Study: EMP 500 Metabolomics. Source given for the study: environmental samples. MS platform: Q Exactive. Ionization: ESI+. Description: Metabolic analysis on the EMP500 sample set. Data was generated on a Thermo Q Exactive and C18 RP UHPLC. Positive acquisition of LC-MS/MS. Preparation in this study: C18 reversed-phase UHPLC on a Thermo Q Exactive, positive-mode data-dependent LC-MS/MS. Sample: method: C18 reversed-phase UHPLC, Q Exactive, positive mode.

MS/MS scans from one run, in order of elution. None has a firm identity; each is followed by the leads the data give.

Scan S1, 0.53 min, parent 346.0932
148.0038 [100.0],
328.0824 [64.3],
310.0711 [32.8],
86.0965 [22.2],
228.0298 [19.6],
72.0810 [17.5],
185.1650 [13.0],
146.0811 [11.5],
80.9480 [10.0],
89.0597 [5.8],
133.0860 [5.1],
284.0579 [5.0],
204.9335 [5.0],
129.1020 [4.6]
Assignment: Neutral losses: H2O to 328.0824. Fragments with one fitting formula: 146.0811 C6H12NO3+, 133.0860 C6H13O3+, 89.0597 C4H9O2+, 86.0965 C5H12N+, 72.0810 C4H10N+. Possible markers: 86.0965 (leucine or isoleucine immonium). Candidate ion formulas, none certain: C12H21NNaO7S+, score 0.33. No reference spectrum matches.

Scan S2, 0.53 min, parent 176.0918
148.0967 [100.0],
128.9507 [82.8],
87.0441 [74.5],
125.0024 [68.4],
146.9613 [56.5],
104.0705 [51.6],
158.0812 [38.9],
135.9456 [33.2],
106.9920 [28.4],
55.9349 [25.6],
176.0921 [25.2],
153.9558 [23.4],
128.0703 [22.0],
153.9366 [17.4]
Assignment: Tentative composition C7H14NO4+. Much of the strong signal is not assigned to this ion.

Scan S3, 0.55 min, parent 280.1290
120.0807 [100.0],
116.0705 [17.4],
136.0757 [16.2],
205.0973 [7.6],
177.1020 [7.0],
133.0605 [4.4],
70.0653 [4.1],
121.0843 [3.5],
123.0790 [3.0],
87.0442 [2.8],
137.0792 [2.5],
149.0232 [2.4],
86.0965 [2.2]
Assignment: [M+H]+ of C13H17N3O4; probably Phe-Gly-Gly, NC(Cc1ccccc1)C(=O)NCC(=O)NCC(=O)O or a near isomer. Confidence 0.70.
Peaks: 205.0973 = C11H13N2O2+ (C2H5NO2 lost); 177.1020 = C10H13N2O+; 136.0757 = C8H10NO+; 133.0605 = C4H9N2O3+; 120.0807 = C8H10N+; 116.0705 = C5H10NO2+; 70.0653 = C4H8N+
Ranked candidates for C13H17N3O4 [M+H]+: Phe-Gly-Gly, NC(Cc1ccccc1)C(=O)NCC(=O)NCC(=O)O, p=70%; something else, p=30%

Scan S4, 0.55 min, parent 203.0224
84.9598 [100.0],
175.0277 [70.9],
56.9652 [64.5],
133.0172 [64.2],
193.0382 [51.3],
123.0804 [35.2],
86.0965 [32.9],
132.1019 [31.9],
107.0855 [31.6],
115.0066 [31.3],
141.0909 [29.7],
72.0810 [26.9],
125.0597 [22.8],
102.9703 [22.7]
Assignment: Reads as calcium adduct ion (CaC6H11O5+). Confidence 0.66.

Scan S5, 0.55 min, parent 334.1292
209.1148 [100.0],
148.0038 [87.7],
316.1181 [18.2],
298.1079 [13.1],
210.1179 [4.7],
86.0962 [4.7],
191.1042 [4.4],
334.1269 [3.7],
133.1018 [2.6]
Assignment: C12H25NNaO6S+; most likely C12H25NO6S as [M+Na]+. No structure assigned. Likely class: Fatty Acyls. Confidence 0.86.
Peaks: 334.1269 = C12H25NNaO6S+ precursor; 316.1181 = C12H23NNaO5S+ (H2O lost); 209.1148 = C10H18NaO3+; 86.0962 = C5H12N+

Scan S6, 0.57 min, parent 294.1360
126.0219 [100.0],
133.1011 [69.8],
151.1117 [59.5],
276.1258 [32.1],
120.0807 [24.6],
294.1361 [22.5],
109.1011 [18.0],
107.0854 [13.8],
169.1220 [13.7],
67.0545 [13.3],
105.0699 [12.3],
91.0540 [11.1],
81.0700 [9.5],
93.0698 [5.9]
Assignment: A weak lead: FA 10:1;O amide of taurine, C12H23NO5S, [M+H]+. Confidence 0.54.
Peaks: 294.1361 = C12H24NO5S+ precursor; 276.1258 = C12H22NO4S+ (H2O lost); 169.1220 = C10H17O2+; 151.1117 = C10H15O+; 133.1011 = C10H13+; 126.0219 = C2H8NO3S+; 120.0807 = C8H10N+; 109.1011 = C8H13+; 107.0854 = C8H11+; 105.0699 = C8H9+; 93.0698 = C7H9+; 91.0540 = C7H7+; 81.0700 = C6H9+; 67.0545 = C5H7+

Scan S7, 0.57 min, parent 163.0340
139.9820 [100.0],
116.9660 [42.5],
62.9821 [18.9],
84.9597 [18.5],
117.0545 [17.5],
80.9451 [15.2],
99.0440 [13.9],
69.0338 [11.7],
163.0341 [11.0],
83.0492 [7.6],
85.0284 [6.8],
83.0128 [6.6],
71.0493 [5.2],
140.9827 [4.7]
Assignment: Likely inorganic or metal-containing ion. A better scan would help confirm this. Confidence 0.78.

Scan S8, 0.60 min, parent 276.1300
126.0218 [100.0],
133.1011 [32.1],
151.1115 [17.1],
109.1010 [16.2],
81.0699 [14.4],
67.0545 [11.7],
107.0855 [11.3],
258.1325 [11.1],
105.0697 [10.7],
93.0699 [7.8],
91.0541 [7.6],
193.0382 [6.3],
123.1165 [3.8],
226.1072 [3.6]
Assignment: Fragments with one fitting formula: 109.1010 C8H13+, 107.0855 C8H11+, 105.0697 C8H9+, 93.0699 C7H9+, 91.0541 C7H7+, 81.0699 C6H9+, 67.0545 C5H7+. No formula scored well. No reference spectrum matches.

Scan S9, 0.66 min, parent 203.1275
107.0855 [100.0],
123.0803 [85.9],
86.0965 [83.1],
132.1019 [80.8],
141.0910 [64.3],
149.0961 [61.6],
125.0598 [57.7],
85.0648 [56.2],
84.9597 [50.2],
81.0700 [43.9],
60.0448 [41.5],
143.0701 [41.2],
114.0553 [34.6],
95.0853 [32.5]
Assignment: Neutral losses: 3 H2O to 149.0961. Fragments with one fitting formula: 141.0910 C8H13O2+, 132.1019 C6H14NO2+, 95.0853 C7H11+, 86.0965 C5H12N+, 85.0648 C5H9O+, 81.0700 C6H9+. Possible markers: 86.0965 (leucine or isoleucine immonium). No formula scored well. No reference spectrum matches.

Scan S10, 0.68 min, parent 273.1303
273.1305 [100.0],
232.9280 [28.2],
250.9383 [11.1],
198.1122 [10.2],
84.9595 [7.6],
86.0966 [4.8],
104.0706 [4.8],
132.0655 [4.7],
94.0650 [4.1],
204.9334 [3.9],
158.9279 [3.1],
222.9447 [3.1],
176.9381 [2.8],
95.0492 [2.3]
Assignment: Fragments with one fitting formula: 104.0706 C4H10NO2+, 95.0492 C6H7O+, 94.0650 C6H8N+. No formula scored well. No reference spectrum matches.

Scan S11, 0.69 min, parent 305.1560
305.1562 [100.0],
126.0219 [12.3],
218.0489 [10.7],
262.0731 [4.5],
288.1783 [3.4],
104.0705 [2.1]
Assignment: Tentative composition C12H26NaO7+. Another ion of the same compound would help confirm this.

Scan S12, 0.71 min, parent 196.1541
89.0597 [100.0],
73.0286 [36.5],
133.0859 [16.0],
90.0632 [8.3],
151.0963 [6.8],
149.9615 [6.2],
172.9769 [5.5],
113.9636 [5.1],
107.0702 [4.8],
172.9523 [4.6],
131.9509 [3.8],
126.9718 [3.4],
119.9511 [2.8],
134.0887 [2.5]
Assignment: [M+NH4]+ of C8H18O4; best candidate, uncertain: 2-[2-(2-Ethoxyethoxy)ethoxy]ethanol, CCOCCOCCOCCO. A better scan would help confirm this. Confidence 0.70.
Peaks: 151.0963 = C6H15O4+ (C2H7N lost); 133.0859 = C6H13O3+ (C2H9NO lost); 107.0702 = C4H11O3+ (C4H11NO lost); 89.0597 = C4H9O2+; 73.0286 = C3H5O2+
Ranked candidates for C8H18O4 [M+NH4]+: 2-[2-(2-Ethoxyethoxy)ethoxy]ethanol, CCOCCOCCOCCO, p=70%; something else, p=30%

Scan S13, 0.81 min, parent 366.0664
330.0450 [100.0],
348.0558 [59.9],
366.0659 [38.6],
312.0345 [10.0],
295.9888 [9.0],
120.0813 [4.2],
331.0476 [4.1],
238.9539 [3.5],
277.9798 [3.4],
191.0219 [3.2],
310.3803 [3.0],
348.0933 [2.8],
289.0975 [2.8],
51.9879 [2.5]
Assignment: Neutral losses: H2O to 348.0558, 2 H2O to 330.0450, 3 H2O to 312.0345. Candidate ion formulas, none certain: C12H16NO12+, score 0.82; C16H17ClN3O3S+, score 0.13. Under C12H16NO12+: fragment formulas: 348.0558 C12H14NO11+, 330.0450 C12H12NO10+, 312.0345 C12H10NO9+, 295.9888 C7H6NO12+, 120.0813 C8H10N+. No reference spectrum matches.

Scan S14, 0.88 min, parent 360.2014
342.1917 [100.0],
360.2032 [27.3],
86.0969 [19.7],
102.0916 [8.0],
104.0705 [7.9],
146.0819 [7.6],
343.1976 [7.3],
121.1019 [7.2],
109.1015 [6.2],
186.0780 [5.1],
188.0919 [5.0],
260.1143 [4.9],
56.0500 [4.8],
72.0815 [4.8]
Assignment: C17H30NO7+; most likely C17H29NO7 as [M+H]+. No structure assigned. A better scan would help confirm this. Confidence 0.84.
Peaks: 360.2032 = C17H30NO7+ precursor; 342.1917 = C17H28NO6+ (H2O lost); 188.0919 = C8H14NO4+; 146.0819 = C6H12NO3+; 121.1019 = C9H13+; 109.1015 = C8H13+; 104.0705 = C4H10NO2+; 102.0916 = C5H12NO+; 86.0969 = C5H12N+; 72.0815 = C4H10N+; 56.0500 = C3H6N+
Ranked candidates for C17H29NO7 [M+H]+: CC1(C)CC(OC(=O)CC(CC(=O)O)C(=O)O)CC(C)(C)N1CCO (in silico), p=11%; something else, p=89%

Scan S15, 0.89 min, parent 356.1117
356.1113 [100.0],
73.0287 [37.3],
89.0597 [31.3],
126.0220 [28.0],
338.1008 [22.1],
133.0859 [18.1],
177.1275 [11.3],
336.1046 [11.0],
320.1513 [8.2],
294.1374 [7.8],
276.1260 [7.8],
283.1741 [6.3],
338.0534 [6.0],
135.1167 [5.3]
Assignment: Neutral losses: H2O to 338.1008. Fragments with one fitting formula: 135.1167 C10H15+, 133.0859 C6H13O3+, 89.0597 C4H9O2+, 73.0287 C3H5O2+. Possible markers: 133.0859 (polyethylene glycol unit), 89.0597 (polyethylene glycol unit). No formula scored well. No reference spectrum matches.

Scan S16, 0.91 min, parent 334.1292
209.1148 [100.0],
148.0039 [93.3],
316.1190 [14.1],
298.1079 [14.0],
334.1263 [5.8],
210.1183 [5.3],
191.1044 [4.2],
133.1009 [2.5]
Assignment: C12H25NNaO6S+; most likely C12H25NO6S as [M+Na]+. No structure assigned. Likely class: Fatty Acyls. Confidence 0.86.
Peaks: 334.1263 = C12H25NNaO6S+ precursor; 316.1190 = C12H23NNaO5S+ (H2O lost); 209.1148 = C10H18NaO3+; 148.0039 = C2H7NNaO3S+

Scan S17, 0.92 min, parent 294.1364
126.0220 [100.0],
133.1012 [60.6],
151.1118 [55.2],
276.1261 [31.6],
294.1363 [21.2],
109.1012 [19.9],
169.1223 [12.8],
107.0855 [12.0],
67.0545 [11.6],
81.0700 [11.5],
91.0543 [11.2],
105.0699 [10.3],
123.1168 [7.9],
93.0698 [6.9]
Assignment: A weak lead: FA 10:1;O amide of taurine, C12H23NO5S, [M+H]+. Confidence 0.54.
Peaks: 294.1363 = C12H24NO5S+ precursor; 276.1261 = C12H22NO4S+ (H2O lost); 169.1223 = C10H17O2+; 151.1118 = C10H15O+; 133.1012 = C10H13+; 126.0220 = C2H8NO3S+; 123.1168 = C9H15+; 109.1012 = C8H13+; 107.0855 = C8H11+; 105.0699 = C8H9+; 93.0698 = C7H9+; 91.0543 = C7H7+; 81.0700 = C6H9+; 67.0545 = C5H7+

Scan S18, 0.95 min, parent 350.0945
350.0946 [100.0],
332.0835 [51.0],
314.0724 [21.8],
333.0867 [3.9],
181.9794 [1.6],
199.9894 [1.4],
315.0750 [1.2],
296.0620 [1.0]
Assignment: Neutral losses: H2O to 332.0835. Candidate ion formulas, none certain: C20H17NO3P+, score 0.82; C21H17ClNO2+, score 0.09. The first would be C20H16NO3P as [M+H]+. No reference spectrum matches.

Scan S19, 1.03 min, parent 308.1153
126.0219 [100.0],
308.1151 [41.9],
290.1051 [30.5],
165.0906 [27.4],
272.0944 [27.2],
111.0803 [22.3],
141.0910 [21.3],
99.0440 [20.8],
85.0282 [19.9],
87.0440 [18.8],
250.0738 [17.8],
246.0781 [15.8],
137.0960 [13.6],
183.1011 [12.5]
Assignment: Tentative composition C12H22NO6S+. Confidence 0.79.
Peaks: 308.1151 = C12H22NO6S+ precursor; 290.1051 = C12H20NO5S+ (H2O lost); 272.0944 = C12H18NO4S+ (2 H2O lost); 250.0738 = C9H16NO5S+ (C3H6O lost); 183.1011 = C10H15O3+; 165.0906 = C10H13O2+; 141.0910 = C8H13O2+; 137.0960 = C9H13O+; 126.0219 = C2H8NO3S+; 111.0803 = C7H11O+; 99.0440 = C5H7O2+; 87.0440 = C4H7O2+; 85.0282 = C4H5O2+

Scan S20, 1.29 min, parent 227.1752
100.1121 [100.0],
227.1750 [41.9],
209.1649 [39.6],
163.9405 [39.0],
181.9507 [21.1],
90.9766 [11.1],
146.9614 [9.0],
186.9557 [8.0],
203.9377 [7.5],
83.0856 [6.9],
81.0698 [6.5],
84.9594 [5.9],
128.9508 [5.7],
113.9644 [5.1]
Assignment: Tentative composition C12H23N2O2+. Confidence 0.81.
Peaks: 227.1750 = C12H23N2O2+ precursor; 209.1649 = C12H21N2O+ (H2O lost); 100.1121 = C6H14N+; 83.0856 = C6H11+; 81.0698 = C6H9+
Ranked candidates for C12H22N2O2 [M+H]+: 1,8-diazacyclotetradecane-2,7-dione, O=C1CCCCC(=O)NCCCCCCN1, p=42%; something else, p=58%

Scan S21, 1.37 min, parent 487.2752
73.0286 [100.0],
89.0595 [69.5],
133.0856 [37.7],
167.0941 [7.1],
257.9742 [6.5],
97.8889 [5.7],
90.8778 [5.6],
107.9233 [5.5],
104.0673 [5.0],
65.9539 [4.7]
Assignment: Tentative composition C21H43O12+. Confidence 0.54.
Peaks: 133.0856 = C6H13O3+; 89.0595 = C4H9O2+; 73.0286 = C3H5O2+
Ranked candidates for C21H42O12 [M+H]+: O=COCCOCCOCCOCCOCCOCCOCCOCCOCCOCCO (in silico), p=14%; something else, p=86%

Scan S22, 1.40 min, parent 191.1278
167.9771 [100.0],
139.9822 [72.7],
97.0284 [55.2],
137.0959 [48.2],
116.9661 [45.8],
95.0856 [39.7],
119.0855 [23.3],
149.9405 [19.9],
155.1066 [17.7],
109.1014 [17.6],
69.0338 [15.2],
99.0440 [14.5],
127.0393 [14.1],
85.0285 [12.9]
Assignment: C9H19O4+; most likely C9H18O4 as [M+H]+. No structure assigned. Much of the strong signal is not assigned to this ion.

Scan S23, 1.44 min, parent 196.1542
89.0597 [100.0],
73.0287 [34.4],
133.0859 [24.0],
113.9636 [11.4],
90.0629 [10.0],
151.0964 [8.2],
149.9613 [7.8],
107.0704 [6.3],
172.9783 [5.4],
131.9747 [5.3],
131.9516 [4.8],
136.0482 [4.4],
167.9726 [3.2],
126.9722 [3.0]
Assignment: Tentative composition C8H22NO4+. A better scan would help confirm this. Confidence 0.72.
Peaks: 151.0964 = C6H15O4+ (C2H7N lost); 133.0859 = C6H13O3+ (C2H9NO lost); 107.0704 = C4H11O3+ (C4H11NO lost); 89.0597 = C4H9O2+; 73.0287 = C3H5O2+

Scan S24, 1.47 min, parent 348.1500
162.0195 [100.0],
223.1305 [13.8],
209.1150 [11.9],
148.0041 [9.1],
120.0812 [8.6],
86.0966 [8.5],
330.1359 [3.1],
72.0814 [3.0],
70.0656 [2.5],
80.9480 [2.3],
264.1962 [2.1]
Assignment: Fragments with one fitting formula: 120.0812 C8H10N+, 86.0966 C5H12N+. No formula scored well. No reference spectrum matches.

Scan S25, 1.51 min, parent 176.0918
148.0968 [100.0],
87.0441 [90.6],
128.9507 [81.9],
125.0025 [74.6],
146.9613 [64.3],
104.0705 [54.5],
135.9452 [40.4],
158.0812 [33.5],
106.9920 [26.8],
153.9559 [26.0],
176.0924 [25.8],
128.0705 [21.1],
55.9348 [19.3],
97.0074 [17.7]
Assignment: Tentative composition C7H14NO4+. Much of the strong signal is not assigned to this ion.

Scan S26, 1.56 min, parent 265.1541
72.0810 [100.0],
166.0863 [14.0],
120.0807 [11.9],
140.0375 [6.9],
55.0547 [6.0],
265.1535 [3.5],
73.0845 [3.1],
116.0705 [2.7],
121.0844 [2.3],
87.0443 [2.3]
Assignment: [M+H]+ of C14H20N2O3; probably Valylphenylalanine, CC(C)C(N)C(=O)NC(Cc1ccccc1)C(=O)O or a near isomer. Likely class: Carboxylic acids and derivatives. Confidence 0.76.
Peaks: 265.1535 = C14H21N2O3+ precursor; 166.0863 = C9H12NO2+ (C5H9NO lost); 120.0807 = C8H10N+; 72.0810 = C4H10N+; 55.0547 = C4H7+
Ranked candidates for C14H20N2O3 [M+H]+: Valylphenylalanine, CC(C)C(N)C(=O)NC(Cc1ccccc1)C(=O)O, p=76%; something else, p=24%

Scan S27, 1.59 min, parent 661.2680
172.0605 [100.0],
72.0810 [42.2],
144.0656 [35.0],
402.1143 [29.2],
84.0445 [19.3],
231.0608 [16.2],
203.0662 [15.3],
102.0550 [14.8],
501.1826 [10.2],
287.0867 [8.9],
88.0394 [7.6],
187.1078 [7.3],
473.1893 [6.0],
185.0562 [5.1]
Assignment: Fragments with one fitting formula: 144.0656 C6H10NO3+, 102.0550 C4H8NO2+, 88.0394 C3H6NO2+, 84.0445 C4H6NO+, 72.0810 C4H10N+. Possible markers: 84.0445 (glutamate or glutamine fragment). No formula scored well. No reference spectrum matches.

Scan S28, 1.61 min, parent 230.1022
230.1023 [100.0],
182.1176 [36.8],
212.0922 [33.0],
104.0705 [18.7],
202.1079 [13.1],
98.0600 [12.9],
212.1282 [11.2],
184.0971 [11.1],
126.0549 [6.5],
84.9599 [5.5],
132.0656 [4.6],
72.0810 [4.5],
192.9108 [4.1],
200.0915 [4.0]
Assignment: Tentative composition C10H16NO5+. Confidence 0.77.
Peaks: 230.1023 = C10H16NO5+ precursor; 212.0922 = C10H14NO4+ (H2O lost); 202.1079 = C9H16NO4+ (CO lost); 200.0915 = C9H14NO4+ (CH2O lost); 184.0971 = C9H14NO3+ (CH2O2 lost); 132.0656 = C5H10NO3+ (C5H6O2 lost); 126.0549 = C6H8NO2+; 104.0705 = C4H10NO2+; 98.0600 = C5H8NO+; 72.0810 = C4H10N+

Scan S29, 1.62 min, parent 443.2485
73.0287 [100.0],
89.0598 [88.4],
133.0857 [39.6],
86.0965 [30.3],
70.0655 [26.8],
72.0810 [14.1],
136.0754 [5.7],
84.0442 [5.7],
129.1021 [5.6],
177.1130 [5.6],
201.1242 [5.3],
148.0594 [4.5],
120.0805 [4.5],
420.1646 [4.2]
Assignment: Tentative composition C20H35N4O7+. Another ion of the same compound would help confirm this. Confidence 0.72.
Peaks: 201.1242 = C9H17N2O3+; 136.0754 = C8H10NO+; 133.0857 = C6H13O3+; 129.1021 = C6H13N2O+; 120.0805 = C8H10N+; 89.0598 = C4H9O2+; 86.0965 = C5H12N+; 84.0442 = C4H6NO+; 73.0287 = C3H5O2+; 72.0810 = C4H10N+; 70.0655 = C4H8N+
